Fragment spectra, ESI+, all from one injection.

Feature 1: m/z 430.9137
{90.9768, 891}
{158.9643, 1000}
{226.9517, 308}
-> Probably not a sample metabolite as such: salt cluster ion, C6H6O12Na7+. Elutes at 1.8 min.

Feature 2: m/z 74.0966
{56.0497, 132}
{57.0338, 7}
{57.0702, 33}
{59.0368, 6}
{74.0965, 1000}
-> Ion formula probably C4H12N+. Elutes at 1.7 min.

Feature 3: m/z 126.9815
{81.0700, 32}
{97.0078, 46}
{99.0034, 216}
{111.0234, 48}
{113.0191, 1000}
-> Probably not a sample metabolite as such: copper adduct ion, CuC2H8O2+. This scan alone may not settle the call. Elutes at 1.7 min.

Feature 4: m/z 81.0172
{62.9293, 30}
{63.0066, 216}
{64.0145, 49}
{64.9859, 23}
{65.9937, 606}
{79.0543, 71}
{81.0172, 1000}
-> Mass differences fit H2O to 63.0066. Elutes at 1.7 min.

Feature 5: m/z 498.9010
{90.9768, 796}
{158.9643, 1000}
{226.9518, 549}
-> Probably not a sample metabolite as such: salt cluster ion, C7H3O10F6Na6+. Elutes at 1.8 min.

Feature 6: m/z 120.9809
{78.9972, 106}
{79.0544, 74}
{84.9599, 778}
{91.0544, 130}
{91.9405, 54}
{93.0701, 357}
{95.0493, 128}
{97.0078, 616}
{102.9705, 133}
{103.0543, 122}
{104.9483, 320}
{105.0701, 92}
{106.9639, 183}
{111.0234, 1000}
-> Reads as inorganic or metal-containing ion. This scan alone may not settle the call. Elutes at 1.8 min.

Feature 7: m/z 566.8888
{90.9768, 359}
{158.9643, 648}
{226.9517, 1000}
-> Reads as inorganic or metal-containing ion. Elutes at 1.8 min.

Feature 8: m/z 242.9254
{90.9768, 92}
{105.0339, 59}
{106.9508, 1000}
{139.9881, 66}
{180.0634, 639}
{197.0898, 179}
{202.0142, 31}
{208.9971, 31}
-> Reads as inorganic or metal-containing ion. This scan alone may not settle the call. Elutes at 1.8 min.

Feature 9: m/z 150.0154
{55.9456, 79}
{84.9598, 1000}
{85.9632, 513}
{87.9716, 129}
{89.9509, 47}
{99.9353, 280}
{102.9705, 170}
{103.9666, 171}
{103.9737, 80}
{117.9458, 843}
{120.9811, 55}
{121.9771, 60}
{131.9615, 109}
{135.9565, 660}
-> Reads as inorganic or metal-containing ion. Elutes at 1.7 min.

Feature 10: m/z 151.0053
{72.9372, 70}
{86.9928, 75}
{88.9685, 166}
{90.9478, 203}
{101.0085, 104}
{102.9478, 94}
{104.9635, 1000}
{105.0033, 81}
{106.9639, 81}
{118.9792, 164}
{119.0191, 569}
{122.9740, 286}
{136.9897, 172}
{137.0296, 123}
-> Reads as inorganic or metal-containing ion. This scan alone may not settle the call. Elutes at 1.7 min.

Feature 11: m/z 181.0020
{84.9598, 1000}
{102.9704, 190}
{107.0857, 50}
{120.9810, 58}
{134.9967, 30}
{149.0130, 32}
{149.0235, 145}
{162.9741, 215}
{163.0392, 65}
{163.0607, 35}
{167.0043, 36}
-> Reads as inorganic or metal-containing ion. Elutes at 1.7 min.

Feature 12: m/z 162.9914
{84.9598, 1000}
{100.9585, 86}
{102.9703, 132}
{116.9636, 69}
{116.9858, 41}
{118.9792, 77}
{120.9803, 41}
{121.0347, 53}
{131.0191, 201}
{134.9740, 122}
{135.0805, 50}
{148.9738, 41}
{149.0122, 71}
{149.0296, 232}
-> Probably not a sample metabolite as such: magnesium adduct ion, MgC3H7O4S+. Elutes at 1.7 min.

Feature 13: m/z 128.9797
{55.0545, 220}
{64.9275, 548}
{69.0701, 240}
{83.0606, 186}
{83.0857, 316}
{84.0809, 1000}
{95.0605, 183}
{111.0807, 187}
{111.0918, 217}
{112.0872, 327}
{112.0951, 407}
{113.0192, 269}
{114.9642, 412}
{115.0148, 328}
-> Unassigned. Elutes at 1.7 min.

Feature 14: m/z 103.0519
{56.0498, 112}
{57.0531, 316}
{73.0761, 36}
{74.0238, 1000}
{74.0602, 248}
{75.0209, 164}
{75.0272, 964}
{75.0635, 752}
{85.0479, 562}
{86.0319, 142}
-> Mass differences fit C2H4 to 75.0209. Low-mass fragments fit 74.0238 C2H4NO2+, 56.0498 C3H6N+. Elutes at 1.8 min.

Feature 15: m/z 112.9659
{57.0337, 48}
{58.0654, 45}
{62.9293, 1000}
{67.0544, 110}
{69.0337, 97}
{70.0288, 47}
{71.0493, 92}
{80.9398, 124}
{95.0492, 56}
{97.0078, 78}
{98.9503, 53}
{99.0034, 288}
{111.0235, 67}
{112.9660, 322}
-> Mass differences fit CH4O to 80.9398. Elutes at 1.7 min.

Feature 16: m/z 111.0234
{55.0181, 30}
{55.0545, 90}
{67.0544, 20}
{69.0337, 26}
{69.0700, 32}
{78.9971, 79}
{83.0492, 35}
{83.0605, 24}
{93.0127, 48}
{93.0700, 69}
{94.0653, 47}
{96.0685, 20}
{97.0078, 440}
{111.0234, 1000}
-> Mass differences fit H2O to 93.0127, CH4O to 78.9971. Elutes at 1.7 min.

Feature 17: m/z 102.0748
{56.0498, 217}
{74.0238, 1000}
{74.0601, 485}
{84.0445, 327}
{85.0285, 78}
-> No confident match or formula. Elutes at 1.8 min.

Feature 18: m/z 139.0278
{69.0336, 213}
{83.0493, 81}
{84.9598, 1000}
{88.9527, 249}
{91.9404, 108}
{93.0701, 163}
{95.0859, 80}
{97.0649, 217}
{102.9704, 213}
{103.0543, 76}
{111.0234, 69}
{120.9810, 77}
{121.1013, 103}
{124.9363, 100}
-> Reads as inorganic or metal-containing ion. This scan alone may not settle the call. Elutes at 1.7 min.

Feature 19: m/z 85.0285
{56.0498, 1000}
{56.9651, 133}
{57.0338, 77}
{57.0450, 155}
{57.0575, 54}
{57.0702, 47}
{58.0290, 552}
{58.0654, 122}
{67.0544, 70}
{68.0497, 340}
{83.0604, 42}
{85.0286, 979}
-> Ion formula C4H5O2+; adduct and structure open. Possibly formed in the source. Elutes at 1.8 min.

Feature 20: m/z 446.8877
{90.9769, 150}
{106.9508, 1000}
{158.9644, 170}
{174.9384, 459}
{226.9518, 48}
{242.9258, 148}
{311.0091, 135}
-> Reads as inorganic or metal-containing ion. Elutes at 1.8 min.

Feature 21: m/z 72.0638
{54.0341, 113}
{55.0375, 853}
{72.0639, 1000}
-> Ion formula C3H7N2+; adduct and structure open. The selected precursor is its M+1 isotope peak. Elutes at 1.8 min.

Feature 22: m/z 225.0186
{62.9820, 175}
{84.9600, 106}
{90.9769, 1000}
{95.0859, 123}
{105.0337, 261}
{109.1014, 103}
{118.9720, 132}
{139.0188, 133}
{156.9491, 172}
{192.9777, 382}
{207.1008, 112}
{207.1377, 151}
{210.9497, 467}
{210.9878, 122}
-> Reads as inorganic or metal-containing ion. Elutes at 1.8 min.

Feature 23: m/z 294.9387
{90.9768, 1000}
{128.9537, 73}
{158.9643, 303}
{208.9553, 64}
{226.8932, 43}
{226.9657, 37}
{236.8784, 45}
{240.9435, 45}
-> Reads as inorganic or metal-containing ion. Elutes at 1.8 min.

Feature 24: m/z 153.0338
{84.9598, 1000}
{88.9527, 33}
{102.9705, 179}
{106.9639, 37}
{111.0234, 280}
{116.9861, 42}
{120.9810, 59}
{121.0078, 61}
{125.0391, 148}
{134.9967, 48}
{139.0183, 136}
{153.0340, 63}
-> Mass differences fit CO to 125.0391, C2H2O to 111.0234. Elutes at 1.7 min.

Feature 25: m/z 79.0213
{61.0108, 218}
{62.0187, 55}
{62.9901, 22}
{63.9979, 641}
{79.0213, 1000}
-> [M+H]+ of C2H6OS: Dimethyl sulfoxide, C[S+](C)[O-]. Elutes at 1.7 min.
Assigned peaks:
- 79.0213 precursor
- 61.0108 C2H5S+ (H2O lost)
Possible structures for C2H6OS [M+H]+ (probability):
- Dimethyl sulfoxide, C[S+](C)[O-] 0.90
- something else 0.10

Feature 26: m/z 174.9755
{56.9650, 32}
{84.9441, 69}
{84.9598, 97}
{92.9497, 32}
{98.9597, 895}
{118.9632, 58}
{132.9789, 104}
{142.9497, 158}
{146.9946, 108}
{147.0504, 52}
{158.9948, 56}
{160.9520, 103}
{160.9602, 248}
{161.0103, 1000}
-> Reads as inorganic or metal-containing ion. Elutes at 1.7 min.

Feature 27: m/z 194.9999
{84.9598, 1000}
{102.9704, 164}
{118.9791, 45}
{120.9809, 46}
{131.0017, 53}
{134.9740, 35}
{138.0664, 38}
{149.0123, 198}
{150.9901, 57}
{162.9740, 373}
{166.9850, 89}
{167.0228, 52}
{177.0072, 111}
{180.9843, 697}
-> Reads as inorganic or metal-containing ion. Elutes at 1.7 min.

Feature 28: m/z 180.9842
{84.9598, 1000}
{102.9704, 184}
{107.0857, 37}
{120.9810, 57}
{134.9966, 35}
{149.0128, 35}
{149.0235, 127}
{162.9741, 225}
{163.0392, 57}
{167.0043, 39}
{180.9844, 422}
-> Reads as inorganic or metal-containing ion. Elutes at 1.7 min.

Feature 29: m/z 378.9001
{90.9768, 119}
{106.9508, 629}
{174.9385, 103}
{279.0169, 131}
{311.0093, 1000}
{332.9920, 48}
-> Reads as inorganic or metal-containing ion. This scan alone may not settle the call. Elutes at 1.8 min.

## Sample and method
Acquired on: Q Exactive HF
Setting: river, Luxembourg monitoring
Extract: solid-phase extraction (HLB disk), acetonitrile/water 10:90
Material: river surface water
Method: LC-HRMS Q Exactive HF, positive mode
Data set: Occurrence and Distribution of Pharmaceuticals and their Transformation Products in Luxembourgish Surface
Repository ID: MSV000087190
